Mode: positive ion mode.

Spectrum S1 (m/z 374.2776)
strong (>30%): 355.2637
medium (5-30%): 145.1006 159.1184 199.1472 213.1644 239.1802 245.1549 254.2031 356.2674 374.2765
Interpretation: Ranked ion formulas (unconfirmed): C22H36N3O2+ (96% of fragment height). Top candidate: [M+H]+ of C22H35N3O2. Assuming C22H36N3O2+: main product ions: 245.1549 C16H21O2+, 239.1802 C18H23+, 213.1644 C16H21+, 199.1472 C15H19+, 145.1006 C11H13+. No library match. RT 4.5 min.

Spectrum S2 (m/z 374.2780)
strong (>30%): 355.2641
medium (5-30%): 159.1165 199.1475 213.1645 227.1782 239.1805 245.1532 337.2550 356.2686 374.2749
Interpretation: Ranked ion formulas (unconfirmed): C22H36N3O2+ (84% of fragment height). Top candidate: [M+H]+ of C22H35N3O2. Assuming C22H36N3O2+: main product ions: 245.1532 C16H21O2+, 239.1805 C18H23+, 227.1782 C17H23+, 213.1645 C16H21+, 199.1475 C15H19+, 159.1165 C12H15+. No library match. RT 4.6 min.

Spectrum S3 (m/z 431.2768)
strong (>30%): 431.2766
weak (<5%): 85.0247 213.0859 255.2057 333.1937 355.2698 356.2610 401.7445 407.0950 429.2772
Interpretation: Tentative composition C24H40NaO5+. This scan alone may not settle the call. RT 4.6 min.

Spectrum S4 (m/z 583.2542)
strong (>30%): 297.1288 [C22H17O+] 583.2585 [precursor]
medium (5-30%): 89.0623 124.0783 225.1049 283.1950 300.1522 327.9933 347.2084 [C18H27N4O3+] 510.2438
Interpretation: Tentative composition C33H35N4O6+. RT 4.6 min.

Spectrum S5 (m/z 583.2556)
strong (>30%): 297.1236 [C17H17N2O3+] 583.2565 [precursor]
medium (5-30%): 133.0826 146.0910 209.1031 271.1089 [C15H15N2O3+] 280.1587 298.1180 [C16H16N3O3+] 330.1632 402.1642 [C20H24N3O6+]
Interpretation: Tentative composition C33H35N4O6+. RT 4.6 min.

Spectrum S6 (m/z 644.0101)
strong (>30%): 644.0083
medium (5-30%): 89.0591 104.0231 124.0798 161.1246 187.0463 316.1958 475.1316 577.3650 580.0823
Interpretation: Fragments with one fitting formula: 89.0591 C4H9O2+. Commonly read as 89.0591 (polyethylene glycol unit), though other structures fit. No confident formula. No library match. RT 4.7 min.

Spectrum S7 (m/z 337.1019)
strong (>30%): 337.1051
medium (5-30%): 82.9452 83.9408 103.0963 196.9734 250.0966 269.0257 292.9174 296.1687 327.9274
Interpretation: Tentative composition C18H18NaO5+. Another ion of the same compound would help confirm this. RT 4.7 min.

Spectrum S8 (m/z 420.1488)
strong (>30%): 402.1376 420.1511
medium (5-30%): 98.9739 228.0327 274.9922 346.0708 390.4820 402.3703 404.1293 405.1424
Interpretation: Tentative composition C23H28Cl2NO2+. This scan alone may not settle the call. RT 4.9 min.

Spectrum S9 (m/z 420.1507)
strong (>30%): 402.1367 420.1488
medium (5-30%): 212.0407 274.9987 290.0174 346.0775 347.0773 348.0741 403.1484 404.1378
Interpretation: Tentative composition C23H28Cl2NO2+. This scan alone may not settle the call. RT 4.9 min.

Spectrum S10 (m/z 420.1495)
strong (>30%): 402.1411 [C23H26Cl2NO+] 420.1491 [precursor]
medium (5-30%): 272.9909 274.9985 290.0133 [C15H10Cl2NO+] 346.0767 [C19H18Cl2NO+] 347.0862 348.0697 403.1420 404.1396
Interpretation: [M+H]+ of C23H27Cl2NO2; best candidate, uncertain: CCCCN(CCCC)CC(O)c1cc(Cl)cc2c1-c1ccc(Cl)cc1C2=O. This scan alone may not settle the call. RT 4.9 min.
Candidates for C23H27Cl2NO2 [M+H]+, with the chance of each: CCCCN(CCCC)CC(O)c1cc(Cl)cc2c1-c1ccc(Cl)cc1C2=O: 66%; not listed: 34%

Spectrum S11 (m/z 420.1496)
strong (>30%): 402.1384 [C23H26Cl2NO+] 420.1494 [precursor]
medium (5-30%): 263.0022 [C14H9Cl2O+] 275.0006 [C15H9Cl2O+] 290.0138 [C15H10Cl2NO+] 346.0702 360.0908 [C20H20Cl2NO+] 403.1427 404.1378 405.1466
Interpretation: Likely CCCCN(CCCC)CC(O)c1cc(Cl)cc2c1-c1ccc(Cl)cc1C2=O (C23H27Cl2NO2, [M+H]+). RT 4.9 min.
Candidates for C23H27Cl2NO2 [M+H]+, with the chance of each: CCCCN(CCCC)CC(O)c1cc(Cl)cc2c1-c1ccc(Cl)cc1C2=O: 72%; not listed: 28%

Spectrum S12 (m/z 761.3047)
strong (>30%): 299.1361 475.1733
medium (5-30%): 140.0719 [C7H10NO2+] 184.0746 241.1355 [C15H17N2O+] 309.1711 375.0524 584.2660 635.0130 641.6021
Interpretation: Ion C39H45N4O12+, likely [M+H]+ of C39H44N4O12; structure open. This scan alone may not settle the call. RT 5.0 min.
Candidates for C39H44N4O12 [M+H]+, with the chance of each: Bilirubin glucuronide, C=CC1=C(C)C(=Cc2[nH]c(Cc3[nH]c(C=C4NC(=O)C(C)=C4C=C)c(C)c3CCC(=O)O)c(CCC(=O)OC3OC(C(=O)O)C(O)C(O)C3O)c2C)NC1=O: 25%; mono(glucosyluronic acid)bilirubin, C=CC1=C(C)C(=Cc2[nH]c(Cc3[nH]c(C=C4NC(=O)C(C)=C4C=C)c(C)c3CCC(=O)OC3OC(C(=O)O)C(O)C(O)C3O)c(CCC(=O)O)c2C)NC1=O: 11%; C=CC1=C(C)C(=Cc2[nH]c(Cc3[nH]c(C=C4NC(=O)C(C)=C4C=C)c(C)c3CCC(=O)O)c(CCC(=O)OC3C(O)OC(C(=O)O)C(O)C3O)c2C)NC1=O: 5%; C=CC1=C(C)C(=Cc2[nH]c(Cc3[nH]c(C=C4NC(=O)C(C)=C4C=C)c(C)c3CCC(=O)OC3C(O)C(O)OC(C(=O)O)C3O)c(CCC(=O)O)c2C)NC1=O: 3%; C=CC1=C(C)C(=CC2=NC(Cc3[nH]c(C=C4NC(=O)C(C)=C4C=C)c(C)c3CCC(=O)OC3OC(C(=O)O)C(O)C(O)C3O)C(CCC(=O)O)=C2C)NC1=O: 3%; not listed: 53%

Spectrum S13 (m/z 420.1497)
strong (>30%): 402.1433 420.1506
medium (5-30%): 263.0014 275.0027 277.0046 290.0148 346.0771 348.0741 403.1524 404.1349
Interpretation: Tentative composition C23H28Cl2NO2+. RT 5.0 min.

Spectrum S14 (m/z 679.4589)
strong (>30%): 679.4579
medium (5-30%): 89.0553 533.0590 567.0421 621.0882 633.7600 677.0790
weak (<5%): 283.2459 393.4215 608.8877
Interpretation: Tentative composition C33H68NaO12+. Another ion of the same compound would help confirm this. RT 5.1 min.

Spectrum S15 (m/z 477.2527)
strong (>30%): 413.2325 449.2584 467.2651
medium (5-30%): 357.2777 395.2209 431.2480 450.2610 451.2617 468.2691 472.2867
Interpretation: Losses from the precursor: CO to 449.2584, CH2O2 to 431.2480. No confident formula. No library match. RT 5.2 min.

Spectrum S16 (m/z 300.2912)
strong (>30%): 282.2806 [C18H36NO+]
medium (5-30%): 99.0410 101.0647 160.0643 237.9640 252.2785 253.2753 276.8837 283.2845 300.2897 [precursor]
Interpretation: Ion C18H38NO2+, likely [M+H]+ of C18H37NO2; structure open. RT 5.5 min.

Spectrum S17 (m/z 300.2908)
strong (>30%): 282.2809 [C18H36NO+]
medium (5-30%): 79.0529 85.0974 138.9034 254.2381 280.0807 283.2772 286.8494 288.1199 300.2883 [precursor]
Interpretation: Ion C18H38NO2+, likely [M+H]+ of C18H37NO2; structure open. RT 5.5 min.

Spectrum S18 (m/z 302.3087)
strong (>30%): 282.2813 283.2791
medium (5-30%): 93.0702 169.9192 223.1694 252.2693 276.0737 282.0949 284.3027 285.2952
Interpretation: Fragments with one fitting formula: 93.0702 C7H9+. No confident formula. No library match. RT 5.6 min.

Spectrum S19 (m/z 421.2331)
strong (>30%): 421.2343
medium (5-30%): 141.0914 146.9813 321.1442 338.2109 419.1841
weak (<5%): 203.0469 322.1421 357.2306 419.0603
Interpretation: [M+Na]+ of C18H39O7P; best candidate, uncertain: Tri(butoxyethyl)phosphate, CCCCOCCOP(=O)(OCCOCCCC)OCCOCCCC. RT 5.9 min.

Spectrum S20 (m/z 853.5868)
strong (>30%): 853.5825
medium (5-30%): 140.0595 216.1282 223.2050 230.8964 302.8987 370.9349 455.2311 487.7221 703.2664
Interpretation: Ion formula C42H86NaO15+; adduct and structure open. Another ion of the same compound would help confirm this. RT 5.9 min.

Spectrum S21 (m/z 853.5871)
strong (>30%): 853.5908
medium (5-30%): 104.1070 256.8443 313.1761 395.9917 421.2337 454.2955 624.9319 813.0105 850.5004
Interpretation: Ion formula C42H86NaO15+; adduct and structure open. Another ion of the same compound would help confirm this. RT 6.0 min.

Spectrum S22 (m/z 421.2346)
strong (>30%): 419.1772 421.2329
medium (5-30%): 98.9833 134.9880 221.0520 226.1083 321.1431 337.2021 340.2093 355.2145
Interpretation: Ion formula C18H39NaO7P+; adduct and structure open. This scan alone may not settle the call. RT 6.0 min.

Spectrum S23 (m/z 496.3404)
strong (>30%): 184.0733 [C5H15NO4P+] 496.3398 [precursor]
medium (5-30%): 104.1050 124.9991 [C2H6O4P+] 313.2758 [C19H37O3+] 478.3257 [C24H49NO6P+]
weak (<5%): 173.0252 185.0727 476.1866 494.1995
Interpretation: Ion formula C24H51NO7P+; adduct and structure open. Class: Glycerophospholipids. This scan alone may not settle the call. RT 6.1 min.

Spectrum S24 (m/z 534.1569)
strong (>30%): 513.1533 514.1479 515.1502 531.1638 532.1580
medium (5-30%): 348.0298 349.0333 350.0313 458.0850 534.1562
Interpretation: Losses from the precursor: HF to 514.1479. No confident formula. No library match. RT 6.2 min.

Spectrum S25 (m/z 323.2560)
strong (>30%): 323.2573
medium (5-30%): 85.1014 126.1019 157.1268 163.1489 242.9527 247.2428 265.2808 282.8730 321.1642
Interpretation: Tentative composition C20H35O3+. This scan alone may not settle the call. RT 6.3 min.

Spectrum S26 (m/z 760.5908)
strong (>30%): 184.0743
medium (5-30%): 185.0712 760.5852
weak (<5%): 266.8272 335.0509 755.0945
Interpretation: Tentative composition C42H83NO8P+. Class: Glycerophospholipids. RT 6.5 min.

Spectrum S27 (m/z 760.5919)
strong (>30%): 184.0732 [C5H15NO4P+] 760.5880 [precursor]
medium (5-30%): 86.0947 124.9973 185.0788 605.1646
weak (<5%): 154.0635 164.0034 319.0462 757.5650
Interpretation: Tentative composition C42H83NO8P+. This scan alone may not settle the call. RT 6.7 min.

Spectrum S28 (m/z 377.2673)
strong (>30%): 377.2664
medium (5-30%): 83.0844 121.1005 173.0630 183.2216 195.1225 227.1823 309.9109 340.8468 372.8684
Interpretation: Tentative composition C21H38NaO4+. This scan alone may not settle the call. RT 6.7 min.

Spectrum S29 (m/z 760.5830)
strong (>30%): 184.0730 [C5H15NO4P+] 760.5917 [precursor]
medium (5-30%): 124.9958 185.0776
weak (<5%): 146.9837 [C4H4O4P+] 153.0564 258.9057 373.0089 649.2247 757.5566
Interpretation: Probably PC 34:1, C42H82NO8P, as [M+H]+. RT 6.8 min.

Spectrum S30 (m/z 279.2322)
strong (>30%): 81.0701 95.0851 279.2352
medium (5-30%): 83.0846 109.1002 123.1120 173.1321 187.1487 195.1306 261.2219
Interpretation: Losses from the precursor: H2O to 261.2219. Ranked ion formulas (unconfirmed): C18H31O2+ (53% of fragment height). Assuming C18H31O2+: main product ions: 261.2219 C18H29O+, 109.1002 C8H13+, 95.0851 C7H11+, 83.0846 C6H11+, 81.0701 C6H9+. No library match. RT 6.8 min.

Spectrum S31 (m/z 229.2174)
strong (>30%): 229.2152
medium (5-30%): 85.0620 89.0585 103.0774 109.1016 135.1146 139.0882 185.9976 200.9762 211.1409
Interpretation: Ion C14H29O2+, likely [M+H]+ of C14H28O2; structure open. RT 6.8 min.

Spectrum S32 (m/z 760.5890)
strong (>30%): 184.0719 760.5835 [precursor]
medium (5-30%): 146.9855 [C4H4O4P+] 185.0768
weak (<5%): 86.0971 138.0559 184.0336 185.0616 701.0497 758.5732
Interpretation: Ion formula C42H83NO8P+; adduct and structure open. Class: Glycerophospholipids. This scan alone may not settle the call. RT 7.0 min.

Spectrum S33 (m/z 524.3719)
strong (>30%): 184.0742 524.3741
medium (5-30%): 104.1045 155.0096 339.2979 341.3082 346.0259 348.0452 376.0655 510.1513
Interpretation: Ion formula C26H55NO7P+; adduct and structure open. RT 7.0 min.

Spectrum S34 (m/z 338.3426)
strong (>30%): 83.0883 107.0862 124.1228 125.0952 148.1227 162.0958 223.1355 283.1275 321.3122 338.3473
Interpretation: Tentative composition C22H44NO+. This scan alone may not settle the call. RT 7.0 min.

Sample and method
Species: Homo sapiens
Acquired on: impact
Study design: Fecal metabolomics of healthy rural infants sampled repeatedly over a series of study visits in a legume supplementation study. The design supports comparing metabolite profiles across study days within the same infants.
Clinical group: healthy
Extract: ethanol-water (9:1)
Time: day 12
Material: feces
Method: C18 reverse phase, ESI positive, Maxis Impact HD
Dataset: Malawi Legume Study
Keywords: Stool, metabolomics
